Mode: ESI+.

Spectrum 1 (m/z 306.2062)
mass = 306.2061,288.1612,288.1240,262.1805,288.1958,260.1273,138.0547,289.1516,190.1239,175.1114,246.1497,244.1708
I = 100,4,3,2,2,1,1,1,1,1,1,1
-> Best ion formula, uncertain: C18H28NO3+. Retention 4.0 min.

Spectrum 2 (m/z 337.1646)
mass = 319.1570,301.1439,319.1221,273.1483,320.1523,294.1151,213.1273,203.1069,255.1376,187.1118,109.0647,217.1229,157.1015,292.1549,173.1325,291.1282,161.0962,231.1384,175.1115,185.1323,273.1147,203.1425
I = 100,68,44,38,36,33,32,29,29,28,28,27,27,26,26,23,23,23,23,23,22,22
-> Mass differences fit 2 H2O to 301.1439, CH2O2 + H2O to 273.1483, C6H10O5 to 175.1115, C6H12O6 to 157.1015. Low-mass fragments fit 173.1325 C13H17+, 157.1015 C12H13+, 109.0647 C7H9O+. Formula: undetermined. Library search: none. Retention 4.1 min.

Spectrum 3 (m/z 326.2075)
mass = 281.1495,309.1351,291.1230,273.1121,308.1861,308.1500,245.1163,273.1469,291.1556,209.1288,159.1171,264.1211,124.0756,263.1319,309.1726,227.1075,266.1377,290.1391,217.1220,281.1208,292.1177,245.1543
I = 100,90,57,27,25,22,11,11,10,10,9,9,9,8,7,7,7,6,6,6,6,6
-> Mass differences fit C2H7N to 281.1495. Low-mass fragments fit 159.1171 C12H15+, 124.0756 C7H10NO+. Formula: undetermined. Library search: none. Retention 3.7 min.

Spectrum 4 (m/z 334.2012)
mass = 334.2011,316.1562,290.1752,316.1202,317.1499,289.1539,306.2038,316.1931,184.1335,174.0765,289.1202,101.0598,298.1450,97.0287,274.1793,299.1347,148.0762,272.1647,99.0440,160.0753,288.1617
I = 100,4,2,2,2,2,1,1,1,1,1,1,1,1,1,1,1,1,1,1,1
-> The ion is C19H28NO4+. This scan alone may not settle the call. Retention 3.6 min.

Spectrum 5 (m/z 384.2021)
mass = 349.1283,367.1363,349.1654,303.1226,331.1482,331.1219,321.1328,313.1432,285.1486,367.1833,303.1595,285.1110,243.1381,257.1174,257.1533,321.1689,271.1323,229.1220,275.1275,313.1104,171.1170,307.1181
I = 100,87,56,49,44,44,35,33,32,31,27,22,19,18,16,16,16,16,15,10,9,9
ion = -,-,C19H25O6+ loss of H2O + NH3,C17H19O5+ loss of C2H11NO2,-,-,C17H21O6+ loss of C2H9NO,C19H21O4+ loss of H9NO3,C18H21O3+ loss of CH9NO4,-,C18H23O4+ loss of CH7NO3,C17H17O4+ loss of C2H13NO3,C16H19O2+,C16H17O3+,C17H21O2+,C18H25O5+ loss of CH5NO2,C17H19O3+,-,C16H19O4+,-,C13H15+,C16H19O6+ loss of C3H11NO
-> Ion C19H30NO7+, likely [M+NH4]+ of C19H26O7; structure open. Retention 4.0 min.

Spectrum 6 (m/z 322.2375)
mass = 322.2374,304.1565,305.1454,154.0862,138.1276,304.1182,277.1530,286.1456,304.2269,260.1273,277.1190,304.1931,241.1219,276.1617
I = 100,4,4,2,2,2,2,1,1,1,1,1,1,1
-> Best ion formula, uncertain: C19H32NO3+. This scan alone may not settle the call. Retention 3.9 min.

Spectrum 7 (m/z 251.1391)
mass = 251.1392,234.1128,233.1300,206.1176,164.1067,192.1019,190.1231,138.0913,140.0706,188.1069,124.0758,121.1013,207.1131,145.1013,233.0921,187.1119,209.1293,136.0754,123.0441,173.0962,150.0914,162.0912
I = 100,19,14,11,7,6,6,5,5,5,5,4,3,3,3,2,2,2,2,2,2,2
ion = C13H19N2O3+ precursor,C13H16NO3+ loss of NH3,-,C12H16NO2+ loss of CH3NO,C10H14NO+ loss of C3H5NO2,C11H14NO2+ loss of C2H5NO,C12H16NO+ loss of CH3NO2,C8H12NO+,C7H10NO2+,C12H14NO+ loss of CH5NO2,C7H10NO+,C9H13+,C11H15N2O2+ loss of C2H4O,C11H13+,-,-,C11H17N2O2+ loss of C2H2O,C8H10NO+,C7H7O2+,C12H13O+ loss of CH6N2O2,C9H12NO+,C10H12NO+ loss of C3H7NO2
-> Ion C13H19N2O3+, likely [M+H]+ of C13H18N2O3; structure open. Retention 3.5 min.

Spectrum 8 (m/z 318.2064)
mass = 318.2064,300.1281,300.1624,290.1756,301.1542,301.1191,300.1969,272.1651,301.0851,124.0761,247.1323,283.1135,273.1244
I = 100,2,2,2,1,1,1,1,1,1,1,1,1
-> Best ion formula, uncertain: C19H28NO3+. Retention 3.7 min.

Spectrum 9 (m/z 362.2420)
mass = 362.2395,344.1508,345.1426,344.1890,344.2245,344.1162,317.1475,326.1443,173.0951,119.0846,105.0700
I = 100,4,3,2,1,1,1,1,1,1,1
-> Best ion formula, uncertain: C18H33N3NaO3+. This ion alone may not settle the call. Retention 4.0 min.

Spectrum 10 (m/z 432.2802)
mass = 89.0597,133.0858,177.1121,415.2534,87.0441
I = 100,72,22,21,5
ion = C4H9O2+ from *CCOCCO,C6H13O3+ from *CCOCCOCCO,C8H17O4+ from *CCOCCOCCOCCO,C18H39O10+ loss of NH3,C4H7O2+
-> Likely Nonaethylene glycol, OCCOCCOCCOCCOCCOCCOCCOCCOCCO (C18H38O10, [M+NH4]+). Likely class: Organooxygen compounds. Retention 3.8 min.
Structure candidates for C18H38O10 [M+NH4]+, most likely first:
- Nonaethylene glycol, OCCOCCOCCOCCOCCOCCOCCOCCOCCO, p=0.88
- not listed, p=0.12

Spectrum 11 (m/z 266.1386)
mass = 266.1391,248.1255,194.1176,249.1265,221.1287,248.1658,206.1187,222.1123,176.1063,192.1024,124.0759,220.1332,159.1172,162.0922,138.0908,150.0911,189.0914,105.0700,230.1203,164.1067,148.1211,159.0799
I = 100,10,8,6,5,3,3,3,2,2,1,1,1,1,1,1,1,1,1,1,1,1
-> The ion is C14H20NO4+. Retention 3.5 min.

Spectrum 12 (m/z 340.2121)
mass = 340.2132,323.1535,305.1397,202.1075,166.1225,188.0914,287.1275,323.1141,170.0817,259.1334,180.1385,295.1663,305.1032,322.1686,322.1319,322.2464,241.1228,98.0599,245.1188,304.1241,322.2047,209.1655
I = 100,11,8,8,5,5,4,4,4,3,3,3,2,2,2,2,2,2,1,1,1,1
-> Best ion formula, uncertain: C18H30NO5+. This ion alone may not settle the call. Retention 3.8 min.

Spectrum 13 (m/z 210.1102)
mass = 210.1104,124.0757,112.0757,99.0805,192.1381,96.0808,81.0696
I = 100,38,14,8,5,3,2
ion = C9H17NNaO3+ precursor,C7H10NO+ loss of C2H7NaO2,C6H10NO+ loss of C3H7NaO2,C6H11O+,-,C6H10N+,C6H9+
-> Ion C9H17NNaO3+, likely [M+Na]+ of C9H17NO3; structure open. This ion alone may not settle the call. Retention 4.1 min.

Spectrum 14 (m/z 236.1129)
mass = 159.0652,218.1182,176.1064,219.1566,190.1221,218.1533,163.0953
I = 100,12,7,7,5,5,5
ion = C7H11O4+ loss of C2H7NO2,-,-,-,-,-,-
-> Likely triacetin, CC(=O)OCC(COC(C)=O)OC(C)=O (C9H14O6, [M+NH4]+). Retention 3.7 min.
Structure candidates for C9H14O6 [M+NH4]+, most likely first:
- triacetin, CC(=O)OCC(COC(C)=O)OC(C)=O, p=0.79
- 1,1-diacetyloxypropan-2-yl acetate, CC(=O)OC(C)C(OC(C)=O)OC(C)=O, p=0.04
- not listed, p=0.17

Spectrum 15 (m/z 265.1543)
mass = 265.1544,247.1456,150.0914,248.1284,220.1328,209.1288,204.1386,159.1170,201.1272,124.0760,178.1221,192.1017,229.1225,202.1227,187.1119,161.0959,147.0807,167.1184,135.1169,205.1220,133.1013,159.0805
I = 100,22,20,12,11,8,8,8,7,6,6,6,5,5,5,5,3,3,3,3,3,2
ion = C14H21N2O3+ precursor,-,C9H12NO+,C14H18NO3+ loss of NH3,C13H18NO2+ loss of CH3NO,C11H17N2O2+ loss of C3H4O,C13H18NO+ loss of CH3NO2,C12H15+,-,C7H10NO+,C11H16NO+ loss of C3H5NO2,C11H14NO2+ loss of C3H7NO,-,C13H16NO+ loss of CH5NO2,C13H15O+ loss of CH6N2O2,C11H13O+,C10H11O+,C9H15N2O+ loss of C5H6O2,C10H15+,C13H17O2+ loss of CH4N2O,C10H13+,C11H11O+
-> The ion is C14H21N2O3+. Retention 3.9 min.

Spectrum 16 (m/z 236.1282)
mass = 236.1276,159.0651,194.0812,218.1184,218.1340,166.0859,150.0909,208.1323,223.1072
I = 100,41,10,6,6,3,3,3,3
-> Best ion formula, uncertain: C13H18NO3+. Retention 3.6 min.

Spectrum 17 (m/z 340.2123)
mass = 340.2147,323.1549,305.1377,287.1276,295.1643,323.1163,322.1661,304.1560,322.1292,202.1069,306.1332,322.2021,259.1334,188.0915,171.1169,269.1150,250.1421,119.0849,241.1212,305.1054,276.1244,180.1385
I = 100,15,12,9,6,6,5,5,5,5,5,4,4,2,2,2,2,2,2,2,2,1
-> Mass differences fit H2O to 322.2021. Low-mass fragments fit 119.0849 C9H11+. Formula: undetermined. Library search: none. Retention 3.5 min.

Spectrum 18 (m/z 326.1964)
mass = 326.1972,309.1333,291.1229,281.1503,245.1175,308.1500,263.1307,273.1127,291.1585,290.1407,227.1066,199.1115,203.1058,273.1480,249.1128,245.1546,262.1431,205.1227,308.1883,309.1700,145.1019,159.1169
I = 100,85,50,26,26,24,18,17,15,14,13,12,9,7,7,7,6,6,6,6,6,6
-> Reads as calcium adduct ion (CaC11H32N3O5+). Retention 4.1 min.

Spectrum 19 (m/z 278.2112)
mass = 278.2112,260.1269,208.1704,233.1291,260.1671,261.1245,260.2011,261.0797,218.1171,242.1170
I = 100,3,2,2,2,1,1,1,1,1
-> Best ion formula, uncertain: C17H28NO2+. This ion alone may not settle the call. Retention 3.6 min.

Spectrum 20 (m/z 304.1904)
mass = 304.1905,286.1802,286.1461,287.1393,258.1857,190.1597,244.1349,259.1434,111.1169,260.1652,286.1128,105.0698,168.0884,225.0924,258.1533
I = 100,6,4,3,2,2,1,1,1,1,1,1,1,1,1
ion = C18H26NO3+ precursor,C18H24NO2+ loss of H2O,-,-,C17H24NO+ loss of CH2O2,C13H20N+,-,-,C8H15+,C16H22NO2+ loss of C2H4O,-,C8H9+,-,-,-
-> Best ion formula, uncertain: C18H26NO3+. This scan alone may not settle the call. Retention 3.6 min.

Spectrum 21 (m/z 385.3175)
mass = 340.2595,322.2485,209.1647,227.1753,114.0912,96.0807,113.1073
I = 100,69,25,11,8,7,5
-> Mass differences fit C2H7N to 340.2595. Ranked ion formulas (unconfirmed): C20H41N4O3+ (100% of fragment height). Top candidate: [M+H]+ of C20H40N4O3. If C20H41N4O3+: fragments: 340.2595 C18H34N3O3+, 322.2485 C18H32N3O2+, 227.1753 C12H23N2O2+, 209.1647 C12H21N2O+, 114.0912 C6H12NO+, 113.1073 C6H13N2+, 96.0807 C6H10N+. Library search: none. Retention 3.7 min.

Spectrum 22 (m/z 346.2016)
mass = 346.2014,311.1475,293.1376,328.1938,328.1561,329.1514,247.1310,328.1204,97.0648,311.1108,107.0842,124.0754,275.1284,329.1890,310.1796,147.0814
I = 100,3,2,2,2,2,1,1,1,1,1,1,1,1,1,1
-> Mass differences fit 2 H2O to 310.1796. Low-mass fragments fit 97.0648 C6H9O+. Formula: undetermined. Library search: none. Retention 3.9 min.

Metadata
Source given for the study: environmental samples
Instrument: Q Exactive
Sample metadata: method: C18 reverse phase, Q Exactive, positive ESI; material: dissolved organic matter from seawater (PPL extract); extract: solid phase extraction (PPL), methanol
Study: Lab ETNP 2017 and 2018
